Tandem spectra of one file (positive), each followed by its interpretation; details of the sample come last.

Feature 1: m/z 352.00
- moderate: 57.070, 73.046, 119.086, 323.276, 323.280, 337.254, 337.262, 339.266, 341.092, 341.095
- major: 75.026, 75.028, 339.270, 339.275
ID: Small ions: 119.086 C9H11+, 57.070 C4H9+. Elutes at 15.6 min.

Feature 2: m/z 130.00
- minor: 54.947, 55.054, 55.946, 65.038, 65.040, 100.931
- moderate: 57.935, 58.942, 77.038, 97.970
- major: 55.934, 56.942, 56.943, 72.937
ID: No annotation. Elutes at 15.6 min.

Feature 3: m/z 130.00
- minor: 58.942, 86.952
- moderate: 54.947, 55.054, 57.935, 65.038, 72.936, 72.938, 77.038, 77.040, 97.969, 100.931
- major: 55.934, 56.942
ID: No confident match or formula. Elutes at 15.6 min.

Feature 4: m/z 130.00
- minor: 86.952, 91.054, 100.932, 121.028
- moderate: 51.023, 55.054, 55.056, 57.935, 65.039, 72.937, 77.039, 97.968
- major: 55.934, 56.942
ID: No annotation. Elutes at 15.6 min.

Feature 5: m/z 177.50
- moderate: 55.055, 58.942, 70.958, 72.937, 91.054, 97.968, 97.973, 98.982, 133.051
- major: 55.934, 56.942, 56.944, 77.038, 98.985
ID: No annotation. Elutes at 15.6 min.

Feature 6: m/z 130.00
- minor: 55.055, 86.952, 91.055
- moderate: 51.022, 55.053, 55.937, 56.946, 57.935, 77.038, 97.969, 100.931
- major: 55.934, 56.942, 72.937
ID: No annotation. Elutes at 15.6 min.

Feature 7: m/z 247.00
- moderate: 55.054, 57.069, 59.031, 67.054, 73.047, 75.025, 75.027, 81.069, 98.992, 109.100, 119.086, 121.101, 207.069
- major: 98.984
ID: Small ions: 67.054 C5H7+, 55.054 C4H7+. Elutes at 15.6 min.

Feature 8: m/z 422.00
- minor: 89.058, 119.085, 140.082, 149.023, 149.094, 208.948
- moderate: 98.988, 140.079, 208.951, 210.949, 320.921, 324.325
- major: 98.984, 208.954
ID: Reads as inorganic or metal-containing ion. A better scan would help confirm this. Elutes at 15.6 min.

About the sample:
Run type: blank
Method: in-house method, reversed-phase LC-HRMS
